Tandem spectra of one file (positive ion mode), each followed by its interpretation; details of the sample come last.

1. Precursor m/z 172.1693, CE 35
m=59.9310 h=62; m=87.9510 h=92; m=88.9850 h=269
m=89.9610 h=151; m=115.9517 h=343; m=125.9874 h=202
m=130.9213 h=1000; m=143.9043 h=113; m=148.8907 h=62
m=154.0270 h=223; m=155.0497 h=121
Ion formula probably C10H22NO+. A better scan would help confirm this. Much of the strong signal is not assigned to this ion. The spectrum may be mixed. tR 789 s.

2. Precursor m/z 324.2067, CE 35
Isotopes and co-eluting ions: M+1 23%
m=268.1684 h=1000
Ion formula probably C20H26N3O+. Confidence 0.55. tR 788 s.
Annotated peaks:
268.1684 C18H22NO+ loss of C2H4N2

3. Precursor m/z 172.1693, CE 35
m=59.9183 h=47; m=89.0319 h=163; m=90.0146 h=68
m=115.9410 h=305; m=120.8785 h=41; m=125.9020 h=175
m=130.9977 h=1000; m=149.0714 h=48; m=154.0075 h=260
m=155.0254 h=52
Ion formula probably C10H22NO+. A better scan would help confirm this. Much of the strong signal is not assigned to this ion. The spectrum may be mixed. tR 681 s.

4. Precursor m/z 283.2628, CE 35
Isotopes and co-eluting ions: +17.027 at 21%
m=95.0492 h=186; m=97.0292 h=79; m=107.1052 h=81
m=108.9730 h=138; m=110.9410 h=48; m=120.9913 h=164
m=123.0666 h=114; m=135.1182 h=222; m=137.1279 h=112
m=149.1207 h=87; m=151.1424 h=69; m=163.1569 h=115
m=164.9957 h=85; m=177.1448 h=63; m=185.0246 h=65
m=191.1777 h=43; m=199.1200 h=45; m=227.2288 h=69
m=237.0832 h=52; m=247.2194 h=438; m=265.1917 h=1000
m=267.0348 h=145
Ion formula probably C18H35O2+. Much of the strong signal is not assigned to this ion. tR 790 s.

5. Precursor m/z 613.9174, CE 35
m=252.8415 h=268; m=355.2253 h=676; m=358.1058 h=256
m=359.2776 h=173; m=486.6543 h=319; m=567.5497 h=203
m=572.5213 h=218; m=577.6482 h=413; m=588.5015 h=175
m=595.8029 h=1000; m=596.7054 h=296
Likely inorganic or metal-containing ion. Confidence 0.65. The spectrum may be mixed. tR 526 s.

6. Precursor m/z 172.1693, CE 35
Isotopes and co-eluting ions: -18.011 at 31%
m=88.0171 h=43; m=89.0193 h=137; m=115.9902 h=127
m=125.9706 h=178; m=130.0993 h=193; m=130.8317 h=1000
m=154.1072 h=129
Ion formula probably C10H22NO+. Much of the strong signal is not assigned to this ion. tR 733 s.

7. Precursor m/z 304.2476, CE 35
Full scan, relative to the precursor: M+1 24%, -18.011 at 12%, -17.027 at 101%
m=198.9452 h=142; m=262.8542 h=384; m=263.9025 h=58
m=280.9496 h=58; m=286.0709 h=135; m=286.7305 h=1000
Ion formula probably C16H34NO4+. Another ion of the same compound would help confirm this. Much of the strong signal is not assigned to this ion. tR 723 s.

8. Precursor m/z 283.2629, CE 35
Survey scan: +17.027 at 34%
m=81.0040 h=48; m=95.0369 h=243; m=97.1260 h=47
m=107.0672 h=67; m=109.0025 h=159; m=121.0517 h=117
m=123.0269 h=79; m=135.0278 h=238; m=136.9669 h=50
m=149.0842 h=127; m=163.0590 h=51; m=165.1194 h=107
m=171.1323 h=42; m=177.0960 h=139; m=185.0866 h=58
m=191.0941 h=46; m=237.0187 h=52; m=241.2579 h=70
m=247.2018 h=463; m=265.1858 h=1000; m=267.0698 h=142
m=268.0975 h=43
Ion formula probably C18H35O2+. Much of the strong signal is not assigned to this ion. tR 822 s.

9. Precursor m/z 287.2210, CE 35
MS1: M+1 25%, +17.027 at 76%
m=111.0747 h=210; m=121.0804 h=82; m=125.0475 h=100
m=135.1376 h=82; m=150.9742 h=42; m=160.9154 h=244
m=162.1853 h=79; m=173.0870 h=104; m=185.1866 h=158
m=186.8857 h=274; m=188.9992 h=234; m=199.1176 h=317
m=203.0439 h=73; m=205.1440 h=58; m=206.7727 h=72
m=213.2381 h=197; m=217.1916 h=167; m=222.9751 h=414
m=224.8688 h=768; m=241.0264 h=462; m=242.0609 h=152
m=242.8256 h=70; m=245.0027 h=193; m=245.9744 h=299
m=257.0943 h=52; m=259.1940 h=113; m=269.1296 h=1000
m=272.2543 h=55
Ion formula probably C16H31O4+. A better scan would help confirm this. Much of the strong signal is not assigned to this ion. tR 574 s.

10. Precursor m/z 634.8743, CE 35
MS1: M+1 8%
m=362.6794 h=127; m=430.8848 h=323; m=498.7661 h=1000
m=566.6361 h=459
Likely inorganic or metal-containing ion. Confidence 0.65. tR 633 s.

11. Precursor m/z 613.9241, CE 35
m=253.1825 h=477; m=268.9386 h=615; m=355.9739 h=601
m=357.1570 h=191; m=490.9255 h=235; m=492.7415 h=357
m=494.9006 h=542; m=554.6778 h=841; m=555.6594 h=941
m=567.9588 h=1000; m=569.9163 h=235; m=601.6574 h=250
Likely inorganic or metal-containing ion. Confidence 0.65. The spectrum may be mixed. tR 554 s.

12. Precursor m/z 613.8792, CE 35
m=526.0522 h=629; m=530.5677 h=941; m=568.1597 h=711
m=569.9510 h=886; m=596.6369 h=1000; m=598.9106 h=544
Likely inorganic or metal-containing ion. Confidence 0.65. The spectrum may be mixed. tR 675 s.

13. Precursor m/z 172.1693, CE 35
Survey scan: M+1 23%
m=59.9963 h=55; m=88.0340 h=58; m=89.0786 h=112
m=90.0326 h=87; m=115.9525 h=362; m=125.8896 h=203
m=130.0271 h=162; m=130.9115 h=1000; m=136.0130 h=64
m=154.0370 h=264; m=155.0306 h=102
Ion formula probably C10H22NO+. Much of the strong signal is not assigned to this ion. tR 813 s.

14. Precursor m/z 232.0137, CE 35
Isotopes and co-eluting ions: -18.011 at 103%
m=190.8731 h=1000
Likely inorganic or metal-containing ion. Confidence 0.65. tR 829 s.

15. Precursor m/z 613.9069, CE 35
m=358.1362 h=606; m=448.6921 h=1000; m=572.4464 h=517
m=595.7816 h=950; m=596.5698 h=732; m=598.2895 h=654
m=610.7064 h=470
Likely inorganic or metal-containing ion. Confidence 0.65. The spectrum may be mixed. tR 855 s.

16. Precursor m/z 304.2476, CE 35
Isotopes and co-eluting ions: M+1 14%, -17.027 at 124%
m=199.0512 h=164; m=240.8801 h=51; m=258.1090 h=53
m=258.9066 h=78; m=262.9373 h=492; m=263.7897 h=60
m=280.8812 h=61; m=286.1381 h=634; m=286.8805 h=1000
Ion formula probably C16H34NO4+. Another ion of the same compound would help confirm this. Much of the strong signal is not assigned to this ion. tR 668 s.

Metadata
Instrument: LTQ-FT (Thermo Fisher Scientific)
Run details: blank injection
Title: LC-MS analysis of parsley
